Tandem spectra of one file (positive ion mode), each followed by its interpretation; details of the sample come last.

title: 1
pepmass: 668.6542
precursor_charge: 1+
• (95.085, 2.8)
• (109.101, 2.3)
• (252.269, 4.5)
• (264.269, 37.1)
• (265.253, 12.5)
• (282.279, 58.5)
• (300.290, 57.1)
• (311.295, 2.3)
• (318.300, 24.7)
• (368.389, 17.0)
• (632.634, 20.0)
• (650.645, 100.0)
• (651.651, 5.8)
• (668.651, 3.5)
Likely the lipid Cer 42:0;O3 (C42H85NO4, [M+H]+). Retention 24.7 min.
Annotated peaks: 252.269 C17H34N+; 264.269 C18H34N+; 265.253 C18H33O+; 282.279 C18H36NO+; 300.290 C18H38NO2+; 318.300 C18H40NO3+; 368.389 C24H50NO+; 632.634 C42H82NO2+; 650.645 C42H84NO3+; 668.651 precursor

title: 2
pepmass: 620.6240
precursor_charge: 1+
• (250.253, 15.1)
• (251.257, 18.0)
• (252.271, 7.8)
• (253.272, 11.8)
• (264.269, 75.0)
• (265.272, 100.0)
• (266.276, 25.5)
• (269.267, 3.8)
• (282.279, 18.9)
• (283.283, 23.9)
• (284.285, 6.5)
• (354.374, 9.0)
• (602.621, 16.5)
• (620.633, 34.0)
Tentative composition C41H80NO2+. The selected precursor is its M+2 isotope peak. Retention 24.8 min.

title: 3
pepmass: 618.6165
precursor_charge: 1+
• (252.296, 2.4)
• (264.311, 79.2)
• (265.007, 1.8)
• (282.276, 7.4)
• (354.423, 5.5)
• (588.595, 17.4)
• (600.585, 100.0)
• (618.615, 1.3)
C41H80NO2+; most likely C41H81NO3 as [M+H-H2O]+. No structure assigned. This scan alone may not settle the call. Retention 24.7 min.
Annotated peaks: 600.585 C41H76O2+•; 618.615 precursor

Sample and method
Species: Homo sapiens
Sample metadata: method: LC-MS positive mode, Orbitrap Velos, CSH column; extract: modified Folch chloroform/methanol; material: plasma
Data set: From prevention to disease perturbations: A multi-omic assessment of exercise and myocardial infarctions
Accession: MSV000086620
